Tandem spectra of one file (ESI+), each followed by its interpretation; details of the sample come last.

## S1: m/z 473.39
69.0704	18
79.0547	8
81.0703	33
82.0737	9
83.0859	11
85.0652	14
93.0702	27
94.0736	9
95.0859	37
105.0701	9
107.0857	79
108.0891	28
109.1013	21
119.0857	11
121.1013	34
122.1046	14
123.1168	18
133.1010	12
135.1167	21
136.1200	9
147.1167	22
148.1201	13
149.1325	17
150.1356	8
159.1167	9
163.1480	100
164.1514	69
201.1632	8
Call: By mass alone: 163.1480 C12H19+, 159.1167 C12H15+, 149.1325 C11H17+, 147.1167 C11H15+, 123.1168 C9H15+, 119.0857 C9H11+, 109.1013 C8H13+, 107.0857 C8H11+, 105.0701 C8H9+, 95.0859 C7H11+, 93.0702 C7H9+, 85.0652 C5H9O+, 83.0859 C6H11+, 81.0703 C6H9+, 79.0547 C6H7+, 69.0704 C5H9+. It comes off at 435 s.

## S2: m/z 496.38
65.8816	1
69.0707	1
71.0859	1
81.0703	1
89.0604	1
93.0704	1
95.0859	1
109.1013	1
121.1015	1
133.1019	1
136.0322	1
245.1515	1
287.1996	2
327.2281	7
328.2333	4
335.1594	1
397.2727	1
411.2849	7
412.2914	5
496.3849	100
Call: By mass alone: 109.1013 C8H13+, 95.0859 C7H11+, 93.0704 C7H9+, 89.0604 C4H9O2+, 81.0703 C6H9+, 71.0859 C5H11+. It comes off at 437 s.

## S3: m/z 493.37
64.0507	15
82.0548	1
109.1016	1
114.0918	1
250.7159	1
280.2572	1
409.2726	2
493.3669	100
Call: By mass alone: 114.0918 C6H12NO+, 109.1016 C8H13+. It comes off at 442 s.

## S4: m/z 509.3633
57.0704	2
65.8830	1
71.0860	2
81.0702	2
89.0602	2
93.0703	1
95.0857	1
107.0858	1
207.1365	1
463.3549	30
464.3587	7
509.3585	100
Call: By mass alone: 89.0602 C4H9O2+, 81.0702 C6H9+, 71.0860 C5H11+, 57.0704 C4H9+. It comes off at 442 s.

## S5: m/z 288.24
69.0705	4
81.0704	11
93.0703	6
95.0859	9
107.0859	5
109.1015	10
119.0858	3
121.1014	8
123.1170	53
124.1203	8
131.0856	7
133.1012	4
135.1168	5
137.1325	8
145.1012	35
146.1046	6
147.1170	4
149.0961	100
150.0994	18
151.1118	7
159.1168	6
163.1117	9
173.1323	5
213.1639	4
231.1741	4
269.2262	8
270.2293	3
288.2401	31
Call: [M+H]+ of C20H30O; a weak lead is 14-Isopropylpodocarpa-8,11,13-trien-13-ol, CC(C)c1c(O)ccc2c1CCC1C(C)(C)CCCC21C or something close to it. What was isolated is the M+1 isotope of that ion. It comes off at 447 s.

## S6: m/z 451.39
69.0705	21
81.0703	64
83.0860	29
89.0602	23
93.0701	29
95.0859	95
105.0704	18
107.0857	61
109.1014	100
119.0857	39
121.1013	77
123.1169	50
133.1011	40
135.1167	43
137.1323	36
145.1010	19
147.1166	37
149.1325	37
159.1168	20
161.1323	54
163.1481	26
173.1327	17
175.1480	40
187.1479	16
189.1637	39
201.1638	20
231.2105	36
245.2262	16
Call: By mass alone: 173.1327 C13H17+, 163.1481 C12H19+, 161.1323 C12H17+, 159.1168 C12H15+, 149.1325 C11H17+, 147.1166 C11H15+, 145.1010 C11H13+, 137.1323 C10H17+, 123.1169 C9H15+, 119.0857 C9H11+, 109.1014 C8H13+, 107.0857 C8H11+, 105.0704 C8H9+, 95.0859 C7H11+, 93.0701 C7H9+, 89.0602 C4H9O2+, 83.0860 C6H11+, 81.0703 C6H9+, 69.0705 C5H9+. It comes off at 448 s.

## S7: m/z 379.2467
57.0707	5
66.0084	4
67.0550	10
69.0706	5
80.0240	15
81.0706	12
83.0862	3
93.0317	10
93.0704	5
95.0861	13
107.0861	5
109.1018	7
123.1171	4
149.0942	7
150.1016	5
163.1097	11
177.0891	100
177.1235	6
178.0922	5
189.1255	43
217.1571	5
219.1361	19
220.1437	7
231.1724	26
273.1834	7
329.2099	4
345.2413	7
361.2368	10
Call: By mass alone: 109.1018 C8H13+, 95.0861 C7H11+, 81.0706 C6H9+, 80.0240 C3H2N3+. It comes off at 448 s.

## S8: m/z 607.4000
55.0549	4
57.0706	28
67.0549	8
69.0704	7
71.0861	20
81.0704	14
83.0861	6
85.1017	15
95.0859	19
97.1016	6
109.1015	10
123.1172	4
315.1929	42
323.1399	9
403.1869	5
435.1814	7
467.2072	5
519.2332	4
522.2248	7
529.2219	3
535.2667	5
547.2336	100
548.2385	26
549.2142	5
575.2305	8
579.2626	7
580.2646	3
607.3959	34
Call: By mass alone: 109.1015 C8H13+, 97.1016 C7H13+, 95.0859 C7H11+, 85.1017 C6H13+, 83.0861 C6H11+, 81.0704 C6H9+, 71.0861 C5H11+, 69.0704 C5H9+, 67.0549 C5H7+. It comes off at 453 s.

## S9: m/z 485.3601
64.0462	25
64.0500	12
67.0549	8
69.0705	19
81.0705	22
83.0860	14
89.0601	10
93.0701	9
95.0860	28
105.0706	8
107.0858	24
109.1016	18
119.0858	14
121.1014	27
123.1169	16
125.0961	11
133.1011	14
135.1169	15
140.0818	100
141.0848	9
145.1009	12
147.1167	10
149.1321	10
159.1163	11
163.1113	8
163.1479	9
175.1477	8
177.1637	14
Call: By mass alone: 163.1479 C12H19+, 149.1321 C11H17+, 147.1167 C11H15+, 145.1009 C11H13+, 140.0818 C6H10N3O+, 125.0961 C8H13O+, 123.1169 C9H15+, 119.0858 C9H11+, 109.1016 C8H13+, 107.0858 C8H11+, 105.0706 C8H9+, 95.0860 C7H11+, 93.0701 C7H9+, 89.0601 C4H9O2+, 83.0860 C6H11+, 81.0705 C6H9+, 69.0705 C5H9+, 67.0549 C5H7+. It comes off at 453 s.

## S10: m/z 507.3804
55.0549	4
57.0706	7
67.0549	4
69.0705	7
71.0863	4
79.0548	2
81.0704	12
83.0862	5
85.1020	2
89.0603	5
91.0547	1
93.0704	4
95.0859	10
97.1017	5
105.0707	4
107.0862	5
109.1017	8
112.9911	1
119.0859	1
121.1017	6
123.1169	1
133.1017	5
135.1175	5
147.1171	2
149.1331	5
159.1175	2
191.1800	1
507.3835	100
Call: By mass alone: 159.1175 C12H15+, 149.1331 C11H17+, 147.1171 C11H15+, 123.1169 C9H15+, 119.0859 C9H11+, 109.1017 C8H13+, 107.0862 C8H11+, 97.1017 C7H13+, 95.0859 C7H11+, 93.0704 C7H9+, 91.0547 C7H7+, 89.0603 C4H9O2+, 83.0862 C6H11+, 81.0704 C6H9+, 79.0548 C6H7+, 71.0863 C5H11+, 69.0705 C5H9+, 67.0549 C5H7+, 55.0549 C4H7+. It comes off at 455 s.

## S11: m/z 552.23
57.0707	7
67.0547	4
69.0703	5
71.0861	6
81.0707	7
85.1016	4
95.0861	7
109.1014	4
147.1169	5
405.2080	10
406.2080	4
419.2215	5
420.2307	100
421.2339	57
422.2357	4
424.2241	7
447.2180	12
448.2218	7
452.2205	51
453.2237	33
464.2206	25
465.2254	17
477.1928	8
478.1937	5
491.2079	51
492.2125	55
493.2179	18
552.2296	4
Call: By mass alone: 147.1169 C11H15+, 95.0861 C7H11+, 71.0861 C5H11+. It comes off at 458 s.

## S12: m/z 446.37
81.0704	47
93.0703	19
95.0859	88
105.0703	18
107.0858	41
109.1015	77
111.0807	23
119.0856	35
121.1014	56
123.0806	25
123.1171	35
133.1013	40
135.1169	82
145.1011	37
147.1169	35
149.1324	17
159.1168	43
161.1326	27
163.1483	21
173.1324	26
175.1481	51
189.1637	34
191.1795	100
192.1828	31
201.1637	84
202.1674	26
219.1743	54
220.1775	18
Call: The ion is C29H49O3+. What was isolated is the M+1 isotope of that ion. It comes off at 459 s.

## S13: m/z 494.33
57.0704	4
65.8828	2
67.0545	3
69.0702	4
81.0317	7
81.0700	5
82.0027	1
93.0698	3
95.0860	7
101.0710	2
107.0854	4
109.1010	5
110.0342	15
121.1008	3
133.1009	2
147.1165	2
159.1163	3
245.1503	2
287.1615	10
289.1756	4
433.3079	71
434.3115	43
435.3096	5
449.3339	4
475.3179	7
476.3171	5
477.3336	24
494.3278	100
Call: By mass alone: 109.1010 C8H13+, 107.0854 C8H11+, 95.0860 C7H11+, 81.0700 C6H9+, 69.0702 C5H9+, 57.0704 C4H9+. It comes off at 465 s.

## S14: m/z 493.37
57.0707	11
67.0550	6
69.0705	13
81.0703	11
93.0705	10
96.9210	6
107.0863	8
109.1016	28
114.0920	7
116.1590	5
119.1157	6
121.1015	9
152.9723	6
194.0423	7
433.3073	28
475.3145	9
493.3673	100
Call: By mass alone: 114.0920 C6H12NO+, 109.1016 C8H13+, 107.0863 C8H11+, 93.0705 C7H9+, 81.0703 C6H9+, 69.0705 C5H9+. It comes off at 466 s.

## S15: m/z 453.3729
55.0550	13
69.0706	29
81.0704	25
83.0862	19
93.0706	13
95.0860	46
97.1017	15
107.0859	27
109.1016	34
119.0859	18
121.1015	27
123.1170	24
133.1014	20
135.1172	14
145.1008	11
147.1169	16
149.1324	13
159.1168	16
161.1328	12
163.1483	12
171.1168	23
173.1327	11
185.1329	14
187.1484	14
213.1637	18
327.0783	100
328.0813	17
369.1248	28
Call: By mass alone: 173.1327 C13H17+, 171.1168 C13H15+, 163.1483 C12H19+, 161.1328 C12H17+, 159.1168 C12H15+, 149.1324 C11H17+, 147.1169 C11H15+, 123.1170 C9H15+, 119.0859 C9H11+, 109.1016 C8H13+, 107.0859 C8H11+, 97.1017 C7H13+, 95.0860 C7H11+, 93.0706 C7H9+, 83.0862 C6H11+, 81.0704 C6H9+, 69.0706 C5H9+. It comes off at 466 s.

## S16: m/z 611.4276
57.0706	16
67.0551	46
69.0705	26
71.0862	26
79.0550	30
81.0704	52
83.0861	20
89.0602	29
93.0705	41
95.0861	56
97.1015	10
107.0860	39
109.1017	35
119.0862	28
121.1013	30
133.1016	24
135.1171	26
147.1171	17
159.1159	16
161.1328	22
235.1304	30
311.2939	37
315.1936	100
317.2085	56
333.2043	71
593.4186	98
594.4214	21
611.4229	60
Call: By mass alone: 161.1328 C12H17+, 147.1171 C11H15+, 119.0862 C9H11+, 109.1017 C8H13+, 107.0860 C8H11+, 97.1015 C7H13+, 95.0861 C7H11+, 93.0705 C7H9+, 89.0602 C4H9O2+, 83.0861 C6H11+, 81.0704 C6H9+, 79.0550 C6H7+, 71.0862 C5H11+, 69.0705 C5H9+. It comes off at 467 s.

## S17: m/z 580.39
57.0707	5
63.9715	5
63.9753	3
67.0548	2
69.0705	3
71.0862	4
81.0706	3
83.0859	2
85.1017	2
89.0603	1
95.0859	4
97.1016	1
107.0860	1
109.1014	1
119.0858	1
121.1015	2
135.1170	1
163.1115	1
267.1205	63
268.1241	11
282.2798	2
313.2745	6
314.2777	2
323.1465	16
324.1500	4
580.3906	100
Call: Best ion formula, uncertain: C31H56NaO8+. It comes off at 468 s.

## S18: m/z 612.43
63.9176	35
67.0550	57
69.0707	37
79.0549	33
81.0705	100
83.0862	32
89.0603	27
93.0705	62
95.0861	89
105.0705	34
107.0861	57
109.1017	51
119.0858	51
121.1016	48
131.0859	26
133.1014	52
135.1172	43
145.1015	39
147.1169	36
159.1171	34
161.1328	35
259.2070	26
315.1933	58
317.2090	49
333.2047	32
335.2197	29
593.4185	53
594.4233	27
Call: By mass alone: 161.1328 C12H17+, 159.1171 C12H15+, 147.1169 C11H15+, 145.1015 C11H13+, 131.0859 C10H11+, 119.0858 C9H11+, 109.1017 C8H13+, 107.0861 C8H11+, 105.0705 C8H9+, 95.0861 C7H11+, 93.0705 C7H9+, 89.0603 C4H9O2+, 83.0862 C6H11+, 81.0705 C6H9+, 79.0549 C6H7+. It comes off at 469 s.

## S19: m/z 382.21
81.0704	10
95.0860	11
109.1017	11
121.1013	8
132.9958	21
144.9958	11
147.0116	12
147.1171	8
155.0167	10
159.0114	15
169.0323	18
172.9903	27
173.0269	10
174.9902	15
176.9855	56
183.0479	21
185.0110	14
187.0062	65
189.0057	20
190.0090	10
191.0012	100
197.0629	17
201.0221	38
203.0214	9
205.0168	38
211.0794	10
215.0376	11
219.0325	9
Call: Probably not a sample metabolite as such: calcium adduct ion, CaC13H34N4O6+. It comes off at 469 s.

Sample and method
Organism or sample type: Euphorbiaceae
Acquired on: Q-Exactive Plus
Preparation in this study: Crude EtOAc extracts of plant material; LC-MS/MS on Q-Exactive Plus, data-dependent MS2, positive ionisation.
Method: Q-Exactive Plus, ddMS2, positive mode
Setting: New Caledonia
Material: plant crude extract
Extract: ethyl acetate
Project: New Caledonian Euphorbiaceae part2
